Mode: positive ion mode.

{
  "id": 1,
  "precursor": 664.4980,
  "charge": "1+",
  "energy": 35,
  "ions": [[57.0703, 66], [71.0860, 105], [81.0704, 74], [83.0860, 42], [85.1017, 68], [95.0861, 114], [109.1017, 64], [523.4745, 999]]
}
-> By mass alone: 109.1017 C8H13+, 95.0861 C7H11+, 85.1017 C6H13+, 81.0704 C6H9+, 71.0860 C5H11+, 57.0703 C4H9+. Formula candidates: C35H70NO10+ (score 0.37, explains 98%). Retention 10.7 min.

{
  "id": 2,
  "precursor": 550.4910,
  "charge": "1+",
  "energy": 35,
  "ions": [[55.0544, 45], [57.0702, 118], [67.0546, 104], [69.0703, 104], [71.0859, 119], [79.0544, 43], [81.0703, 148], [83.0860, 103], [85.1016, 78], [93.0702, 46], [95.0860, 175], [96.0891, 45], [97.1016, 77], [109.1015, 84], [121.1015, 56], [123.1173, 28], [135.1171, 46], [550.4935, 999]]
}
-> Ion formula probably C35H65O4+. Retention 10.6 min.

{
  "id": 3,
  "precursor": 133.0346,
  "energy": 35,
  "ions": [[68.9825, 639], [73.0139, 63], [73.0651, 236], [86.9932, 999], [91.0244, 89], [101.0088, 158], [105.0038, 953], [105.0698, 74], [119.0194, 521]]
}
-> Likely magnesium adduct ion: MgC3H9O4+. (p = 0.97) The spectrum may be mixed. Retention 10.6 min.

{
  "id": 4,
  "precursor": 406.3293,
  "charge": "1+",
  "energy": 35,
  "ions": [[360.3249, 611, "C22H43NNaO+ loss of CH2O2"], [406.3307, 999, "C23H45NNaO3+ precursor"]]
}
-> Ion formula probably C23H45NNaO3+. (p = 0.86) The spectrum may be mixed. Retention 10.6 min.
Structure candidates for C23H45NO3 [M+Na]+, most likely first: Serinolamide A, CCCCCCCCCCCCCC=CCCC(=O)N(C)C(CO)COC: 0.11; 11-(dodecanoylamino)undecanoic acid, CCCCCCCCCCCC(=O)NCCCCCCCCCCC(=O)O: 0.03; none of these: 0.86

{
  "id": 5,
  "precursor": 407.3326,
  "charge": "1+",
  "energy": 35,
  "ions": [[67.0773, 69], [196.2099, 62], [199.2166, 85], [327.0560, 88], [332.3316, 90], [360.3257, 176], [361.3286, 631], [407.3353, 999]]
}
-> Ion formula probably C23H45NNaO3+. The selected precursor is its M+1 isotope peak. The spectrum may be mixed. Retention 10.6 min.

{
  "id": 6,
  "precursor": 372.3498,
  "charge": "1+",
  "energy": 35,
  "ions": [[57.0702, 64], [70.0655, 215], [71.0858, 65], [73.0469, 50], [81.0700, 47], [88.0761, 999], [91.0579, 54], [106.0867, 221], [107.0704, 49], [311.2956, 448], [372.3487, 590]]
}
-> By mass alone: 106.0867 C4H12NO2+, 88.0761 C4H10NO+, 71.0858 C5H11+, 70.0655 C4H8N+, 57.0702 C4H9+. Retention 10.7 min.

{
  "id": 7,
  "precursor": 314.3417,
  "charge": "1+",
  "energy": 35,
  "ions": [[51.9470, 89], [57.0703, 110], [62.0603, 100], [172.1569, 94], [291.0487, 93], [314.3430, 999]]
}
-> Ion formula probably C20H44NO+. Retention 10.6 min.

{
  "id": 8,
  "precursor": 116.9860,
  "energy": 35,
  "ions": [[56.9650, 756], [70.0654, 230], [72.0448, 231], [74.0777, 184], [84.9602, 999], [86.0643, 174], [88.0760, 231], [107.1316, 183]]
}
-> Likely inorganic or metal-containing ion. This scan alone may not settle the call. (p = 0.78) The spectrum may be mixed. Retention 10.6 min.

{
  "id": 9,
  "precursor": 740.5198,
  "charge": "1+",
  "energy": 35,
  "ions": [[57.0702, 92, "C4H9+"], [67.0547, 107, "C5H7+"], [69.0704, 112, "C5H9+"], [71.0859, 92, "C5H11+"], [81.0703, 178, "C6H9+"], [83.0860, 108, "C6H11+"], [85.1016, 81, "C6H13+"], [95.0861, 158, "C7H11+"], [97.1016, 83, "C7H13+"], [109.1016, 117, "C8H13+"], [120.9667, 811], [164.0090, 999, "C2H8NNaO4P+"], [550.4947, 101], [551.4985, 377], [577.5210, 327], [599.5047, 424, "C37H68NaO4+ loss of C2H8NO4P"], [697.4799, 359, "C37H71NaO8P+ loss of C2H5N"], [740.5228, 906, "C39H76NNaO8P+ precursor"]]
}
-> Likely formula C39H76NO8P ([M+Na]+, ion C39H76NNaO8P+). (p = 0.86) The spectrum may be mixed. Retention 10.6 min.

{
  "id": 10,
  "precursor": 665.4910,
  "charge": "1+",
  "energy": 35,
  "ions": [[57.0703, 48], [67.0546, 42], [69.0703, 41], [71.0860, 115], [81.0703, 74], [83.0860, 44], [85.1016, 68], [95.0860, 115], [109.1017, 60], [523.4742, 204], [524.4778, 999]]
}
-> By mass alone: 109.1017 C8H13+, 95.0860 C7H11+, 85.1016 C6H13+, 81.0703 C6H9+, 71.0860 C5H11+. Retention 10.7 min.

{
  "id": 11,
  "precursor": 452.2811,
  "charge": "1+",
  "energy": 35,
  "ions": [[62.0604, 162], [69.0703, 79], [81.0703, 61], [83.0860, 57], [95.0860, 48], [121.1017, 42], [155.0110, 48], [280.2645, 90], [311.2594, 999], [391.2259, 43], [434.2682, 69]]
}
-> By mass alone: 83.0860 C6H11+, 81.0703 C6H9+, 69.0703 C5H9+, 62.0604 C2H8NO+. Formula candidates: C28H38NO4+ (score 0.49, explains 81%); C23H43NNaO4S+ (score 0.29, explains 91%). Retention 10.7 min.

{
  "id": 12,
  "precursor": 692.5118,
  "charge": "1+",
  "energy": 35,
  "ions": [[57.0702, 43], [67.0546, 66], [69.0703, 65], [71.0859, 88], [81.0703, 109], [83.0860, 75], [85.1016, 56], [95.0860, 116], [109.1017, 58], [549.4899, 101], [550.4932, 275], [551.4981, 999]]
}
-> By mass alone: 109.1017 C8H13+, 95.0860 C7H11+, 85.1016 C6H13+, 83.0860 C6H11+, 81.0703 C6H9+, 71.0859 C5H11+, 69.0703 C5H9+, 67.0546 C5H7+. Retention 10.6 min.

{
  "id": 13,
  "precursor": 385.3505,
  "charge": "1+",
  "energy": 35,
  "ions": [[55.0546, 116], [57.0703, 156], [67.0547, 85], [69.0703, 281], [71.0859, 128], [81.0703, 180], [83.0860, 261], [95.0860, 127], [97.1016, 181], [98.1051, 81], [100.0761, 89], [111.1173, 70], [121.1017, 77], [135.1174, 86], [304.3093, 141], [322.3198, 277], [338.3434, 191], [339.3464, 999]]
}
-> Likely formula C23H45NO3 ([M+H]+, ion C23H46NO3+). The selected precursor is its M+1 isotope peak. (p = 0.91). Retention 10.6 min.

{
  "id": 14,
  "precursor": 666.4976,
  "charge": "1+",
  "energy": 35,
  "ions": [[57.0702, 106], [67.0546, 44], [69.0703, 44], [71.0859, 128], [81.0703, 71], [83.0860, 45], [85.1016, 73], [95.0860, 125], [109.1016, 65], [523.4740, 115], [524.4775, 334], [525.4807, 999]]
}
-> Ion formula probably C35H71NO8P+. The selected precursor is its M+2 isotope peak. (p = 0.61). Retention 10.6 min.

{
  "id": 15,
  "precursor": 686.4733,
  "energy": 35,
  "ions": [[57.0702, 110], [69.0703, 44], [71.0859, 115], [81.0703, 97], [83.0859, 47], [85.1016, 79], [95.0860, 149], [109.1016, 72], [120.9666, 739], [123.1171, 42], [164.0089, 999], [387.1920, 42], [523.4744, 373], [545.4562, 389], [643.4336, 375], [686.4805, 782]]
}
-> Neutral losses: C2H8NO4P to 545.4562. By mass alone: 109.1016 C8H13+, 95.0860 C7H11+, 85.1016 C6H13+, 81.0703 C6H9+, 71.0859 C5H11+, 57.0702 C4H9+. The spectrum may be mixed. Retention 10.6 min.

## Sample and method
Species: Vibrio cholerae
Instrument: Thermo Fusion Orbitrap
Study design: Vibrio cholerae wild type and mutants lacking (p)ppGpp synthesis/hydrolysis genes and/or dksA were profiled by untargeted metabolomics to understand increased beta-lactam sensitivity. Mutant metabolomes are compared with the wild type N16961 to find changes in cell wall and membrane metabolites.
Method: rp pos
Strain: N16961 background
Material: bacterial cells
Run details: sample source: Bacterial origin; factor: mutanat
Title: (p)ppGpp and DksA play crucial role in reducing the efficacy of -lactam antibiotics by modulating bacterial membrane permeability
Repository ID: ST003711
